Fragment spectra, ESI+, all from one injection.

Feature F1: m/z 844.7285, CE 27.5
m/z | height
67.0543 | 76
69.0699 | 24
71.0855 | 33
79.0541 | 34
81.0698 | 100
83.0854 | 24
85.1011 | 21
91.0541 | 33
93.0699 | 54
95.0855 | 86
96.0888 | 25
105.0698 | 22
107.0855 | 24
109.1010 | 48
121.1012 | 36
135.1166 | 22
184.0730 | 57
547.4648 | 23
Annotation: Fragments with one fitting formula: 109.1010 C8H13+, 95.0855 C7H11+, 93.0699 C7H9+, 81.0698 C6H9+, 67.0543 C5H7+. No confident formula. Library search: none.

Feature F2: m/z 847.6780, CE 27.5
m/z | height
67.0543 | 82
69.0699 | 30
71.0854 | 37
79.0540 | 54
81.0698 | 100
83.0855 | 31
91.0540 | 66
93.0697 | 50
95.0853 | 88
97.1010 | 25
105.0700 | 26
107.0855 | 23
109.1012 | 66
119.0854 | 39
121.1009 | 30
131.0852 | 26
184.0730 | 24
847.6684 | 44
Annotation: Ion formula probably C53H92NaO6+.

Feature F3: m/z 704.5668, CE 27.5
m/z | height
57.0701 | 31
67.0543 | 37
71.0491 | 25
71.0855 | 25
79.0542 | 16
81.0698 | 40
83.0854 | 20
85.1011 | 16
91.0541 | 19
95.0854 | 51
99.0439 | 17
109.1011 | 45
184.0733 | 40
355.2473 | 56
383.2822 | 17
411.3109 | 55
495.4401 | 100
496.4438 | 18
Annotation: Fragments with one fitting formula: 109.1011 C8H13+, 95.0854 C7H11+, 81.0698 C6H9+, 67.0543 C5H7+, 57.0701 C4H9+. Ranked ion formulas (unconfirmed): C39H78NO9+, score 0.81. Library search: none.

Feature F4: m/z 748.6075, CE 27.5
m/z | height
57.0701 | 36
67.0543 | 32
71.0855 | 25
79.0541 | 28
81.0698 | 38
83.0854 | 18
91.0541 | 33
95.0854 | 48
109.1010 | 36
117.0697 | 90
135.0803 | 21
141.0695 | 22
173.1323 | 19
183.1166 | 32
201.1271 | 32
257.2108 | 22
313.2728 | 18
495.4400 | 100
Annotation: Fragments with one fitting formula: 117.0697 C9H9+, 109.1010 C8H13+, 95.0854 C7H11+, 81.0698 C6H9+, 57.0701 C4H9+. Ranked ion formulas (unconfirmed): C45H82NO7+, score 0.90. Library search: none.

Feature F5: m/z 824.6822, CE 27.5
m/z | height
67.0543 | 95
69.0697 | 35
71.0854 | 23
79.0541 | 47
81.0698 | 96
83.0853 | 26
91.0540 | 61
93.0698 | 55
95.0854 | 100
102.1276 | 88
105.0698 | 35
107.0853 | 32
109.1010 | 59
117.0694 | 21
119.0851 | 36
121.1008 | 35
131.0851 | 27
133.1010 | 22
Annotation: Fragments with one fitting formula: 102.1276 C6H16N+, 95.0854 C7H11+, 91.0540 C7H7+, 81.0698 C6H9+, 67.0543 C5H7+. Often a marker: 91.0540 (benzyl or tropylium); isomers are possible. No confident formula. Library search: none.

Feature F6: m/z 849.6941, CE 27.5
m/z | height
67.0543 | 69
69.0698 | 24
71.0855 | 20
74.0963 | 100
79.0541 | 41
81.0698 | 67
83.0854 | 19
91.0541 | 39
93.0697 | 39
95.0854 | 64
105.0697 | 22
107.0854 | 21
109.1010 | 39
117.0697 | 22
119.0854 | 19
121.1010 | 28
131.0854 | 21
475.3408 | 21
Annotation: Ion formula C53H94NaO6+; adduct and structure open. Class: Glycerolipids. Estimated probability 0.99.

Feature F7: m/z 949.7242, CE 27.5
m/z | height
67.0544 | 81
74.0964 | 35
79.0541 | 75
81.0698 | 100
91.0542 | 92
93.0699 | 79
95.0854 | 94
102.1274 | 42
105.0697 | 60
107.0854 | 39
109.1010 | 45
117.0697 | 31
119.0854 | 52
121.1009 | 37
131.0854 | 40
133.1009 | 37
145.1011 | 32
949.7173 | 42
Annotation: Ion formula probably C61H98NaO6+.

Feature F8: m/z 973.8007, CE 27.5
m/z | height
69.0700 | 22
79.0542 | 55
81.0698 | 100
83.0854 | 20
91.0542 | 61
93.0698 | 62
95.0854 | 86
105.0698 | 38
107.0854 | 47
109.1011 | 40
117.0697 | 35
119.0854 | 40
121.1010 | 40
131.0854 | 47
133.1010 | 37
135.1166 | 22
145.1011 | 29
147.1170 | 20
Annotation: Ion formula probably C63H106NO6+.

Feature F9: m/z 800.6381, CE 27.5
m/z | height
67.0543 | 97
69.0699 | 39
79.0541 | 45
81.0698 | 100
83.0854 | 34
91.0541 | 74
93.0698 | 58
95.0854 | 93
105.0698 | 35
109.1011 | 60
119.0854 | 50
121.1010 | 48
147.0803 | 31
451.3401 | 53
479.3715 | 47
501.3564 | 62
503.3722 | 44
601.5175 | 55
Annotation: Fragments with one fitting formula: 109.1011 C8H13+, 95.0854 C7H11+, 91.0541 C7H7+, 81.0698 C6H9+, 67.0543 C5H7+. Often a marker: 91.0541 (benzyl or tropylium); isomers are possible. No confident formula. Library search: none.

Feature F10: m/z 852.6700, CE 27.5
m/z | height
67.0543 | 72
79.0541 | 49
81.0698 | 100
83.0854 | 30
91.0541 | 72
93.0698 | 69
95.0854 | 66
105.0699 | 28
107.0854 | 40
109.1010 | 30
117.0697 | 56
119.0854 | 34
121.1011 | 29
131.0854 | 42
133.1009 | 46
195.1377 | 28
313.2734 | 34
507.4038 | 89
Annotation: Fragments with one fitting formula: 95.0854 C7H11+, 93.0698 C7H9+, 91.0541 C7H7+, 81.0698 C6H9+, 67.0543 C5H7+. Often a marker: 91.0541 (benzyl or tropylium); isomers are possible. No confident formula. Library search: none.

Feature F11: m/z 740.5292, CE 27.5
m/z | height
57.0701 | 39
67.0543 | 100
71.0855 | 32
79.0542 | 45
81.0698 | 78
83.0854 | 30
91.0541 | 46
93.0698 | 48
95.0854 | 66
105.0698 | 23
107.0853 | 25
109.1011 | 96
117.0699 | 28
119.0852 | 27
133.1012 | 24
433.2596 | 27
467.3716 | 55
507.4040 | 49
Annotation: Fragments with one fitting formula: 109.1011 C8H13+, 95.0854 C7H11+, 93.0698 C7H9+, 81.0698 C6H9+, 67.0543 C5H7+. Ranked ion formulas (unconfirmed): C41H74NO10+, score 0.80. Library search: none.

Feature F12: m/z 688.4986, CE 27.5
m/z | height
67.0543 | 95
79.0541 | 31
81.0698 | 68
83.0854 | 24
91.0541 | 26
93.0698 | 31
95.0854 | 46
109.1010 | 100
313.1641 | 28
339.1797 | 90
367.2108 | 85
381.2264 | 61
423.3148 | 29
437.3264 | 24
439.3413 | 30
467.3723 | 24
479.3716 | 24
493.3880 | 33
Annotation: Ion formula probably C37H70NO10+.

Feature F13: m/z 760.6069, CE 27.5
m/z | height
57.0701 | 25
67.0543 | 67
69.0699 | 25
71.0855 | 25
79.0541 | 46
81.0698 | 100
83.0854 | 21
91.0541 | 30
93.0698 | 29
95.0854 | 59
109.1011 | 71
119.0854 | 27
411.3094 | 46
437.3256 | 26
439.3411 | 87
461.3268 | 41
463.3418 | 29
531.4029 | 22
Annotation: Ion formula probably C44H83NNaO7+. This ion alone may not settle the call. Estimated probability 0.62.

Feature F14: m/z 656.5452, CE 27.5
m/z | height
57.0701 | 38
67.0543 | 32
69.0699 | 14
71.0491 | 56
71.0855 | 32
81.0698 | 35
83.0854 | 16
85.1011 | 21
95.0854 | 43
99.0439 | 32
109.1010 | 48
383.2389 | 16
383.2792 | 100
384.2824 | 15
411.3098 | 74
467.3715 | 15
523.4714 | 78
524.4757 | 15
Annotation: Ion formula probably C38H74NO7+.

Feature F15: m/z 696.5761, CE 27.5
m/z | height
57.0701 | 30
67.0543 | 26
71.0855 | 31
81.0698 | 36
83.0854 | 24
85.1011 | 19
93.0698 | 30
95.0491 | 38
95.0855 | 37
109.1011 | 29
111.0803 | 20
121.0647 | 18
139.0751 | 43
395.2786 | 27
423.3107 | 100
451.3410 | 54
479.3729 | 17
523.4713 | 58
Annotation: Ion formula probably C41H78NO7+. Estimated probability 0.55.

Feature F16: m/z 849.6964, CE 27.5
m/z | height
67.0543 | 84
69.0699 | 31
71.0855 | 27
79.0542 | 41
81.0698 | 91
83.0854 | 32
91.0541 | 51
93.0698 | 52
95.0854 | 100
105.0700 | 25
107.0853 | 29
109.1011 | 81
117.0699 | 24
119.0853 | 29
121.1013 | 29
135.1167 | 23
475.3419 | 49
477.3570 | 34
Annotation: Likely formula C55H92O6 ([M+H]+, ion C55H93O6+). Class: Glycerolipids. Estimated probability 0.89.

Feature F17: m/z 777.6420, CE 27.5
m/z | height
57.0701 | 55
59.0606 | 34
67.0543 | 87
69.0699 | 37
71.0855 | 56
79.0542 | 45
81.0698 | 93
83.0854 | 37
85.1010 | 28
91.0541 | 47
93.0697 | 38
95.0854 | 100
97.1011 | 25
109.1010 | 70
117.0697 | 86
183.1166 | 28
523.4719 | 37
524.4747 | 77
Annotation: Fragments with one fitting formula: 117.0697 C9H9+, 109.1010 C8H13+, 95.0854 C7H11+, 81.0698 C6H9+, 67.0543 C5H7+. No confident formula. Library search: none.

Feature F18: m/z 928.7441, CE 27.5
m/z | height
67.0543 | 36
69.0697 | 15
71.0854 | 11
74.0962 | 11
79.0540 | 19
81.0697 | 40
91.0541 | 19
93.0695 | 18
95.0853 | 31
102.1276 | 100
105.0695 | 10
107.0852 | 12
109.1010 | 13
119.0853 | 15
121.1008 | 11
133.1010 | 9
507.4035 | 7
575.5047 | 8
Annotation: Ion formula C59H100NaO6+; adduct and structure open. Class: Glycerolipids. What was isolated is the M+1 isotope of that ion. Estimated probability 0.92.

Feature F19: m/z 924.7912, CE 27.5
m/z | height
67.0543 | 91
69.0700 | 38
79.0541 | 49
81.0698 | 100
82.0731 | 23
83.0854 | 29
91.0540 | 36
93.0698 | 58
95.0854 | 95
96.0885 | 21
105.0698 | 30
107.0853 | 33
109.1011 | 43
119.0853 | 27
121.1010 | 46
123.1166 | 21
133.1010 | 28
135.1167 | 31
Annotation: Ion formula probably C59H104NO6+.

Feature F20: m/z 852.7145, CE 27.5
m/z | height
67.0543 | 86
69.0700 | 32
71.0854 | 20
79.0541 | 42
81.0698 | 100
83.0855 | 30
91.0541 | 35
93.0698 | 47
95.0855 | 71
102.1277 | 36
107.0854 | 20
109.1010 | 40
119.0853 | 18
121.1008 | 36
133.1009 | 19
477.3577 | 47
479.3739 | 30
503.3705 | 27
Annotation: Ion formula probably C53H96NaO6+.

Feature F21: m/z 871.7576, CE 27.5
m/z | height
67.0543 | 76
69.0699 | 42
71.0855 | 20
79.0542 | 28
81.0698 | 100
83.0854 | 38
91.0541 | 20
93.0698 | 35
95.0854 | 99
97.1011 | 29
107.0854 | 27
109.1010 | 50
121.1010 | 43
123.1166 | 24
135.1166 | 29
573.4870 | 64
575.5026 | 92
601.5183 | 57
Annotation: Ion formula probably C55H100NO6+.

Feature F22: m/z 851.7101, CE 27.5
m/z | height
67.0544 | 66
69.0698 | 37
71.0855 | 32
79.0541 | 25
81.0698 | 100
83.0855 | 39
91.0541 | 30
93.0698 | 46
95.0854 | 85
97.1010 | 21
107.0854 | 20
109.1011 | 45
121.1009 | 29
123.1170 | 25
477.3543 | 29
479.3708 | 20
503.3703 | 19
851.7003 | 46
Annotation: Likely formula C53H96O6 ([M+Na]+, ion C53H96NaO6+). Class: Glycerolipids. Estimated probability 0.90.

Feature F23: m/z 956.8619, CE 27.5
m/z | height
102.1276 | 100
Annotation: Ion formula probably C61H114NO6+. Estimated probability 0.88.

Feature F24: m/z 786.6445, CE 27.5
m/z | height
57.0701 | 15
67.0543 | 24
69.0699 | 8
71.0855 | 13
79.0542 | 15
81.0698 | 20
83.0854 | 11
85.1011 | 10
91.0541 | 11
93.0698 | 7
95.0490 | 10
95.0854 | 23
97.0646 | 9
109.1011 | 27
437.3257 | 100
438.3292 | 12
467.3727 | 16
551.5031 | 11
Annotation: Fragments with one fitting formula: 109.1011 C8H13+, 95.0854 C7H11+, 81.0698 C6H9+, 67.0543 C5H7+, 57.0701 C4H9+. No confident formula. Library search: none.

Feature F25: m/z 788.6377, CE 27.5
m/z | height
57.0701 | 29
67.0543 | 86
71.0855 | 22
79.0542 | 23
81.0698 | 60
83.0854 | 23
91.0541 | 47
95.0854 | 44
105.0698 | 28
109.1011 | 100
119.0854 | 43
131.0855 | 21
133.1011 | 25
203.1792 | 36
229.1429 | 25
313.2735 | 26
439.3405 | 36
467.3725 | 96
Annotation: Fragments with one fitting formula: 109.1011 C8H13+, 95.0854 C7H11+, 91.0541 C7H7+, 81.0698 C6H9+, 67.0543 C5H7+. Often a marker: 91.0541 (benzyl or tropylium); isomers are possible. No confident formula. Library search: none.
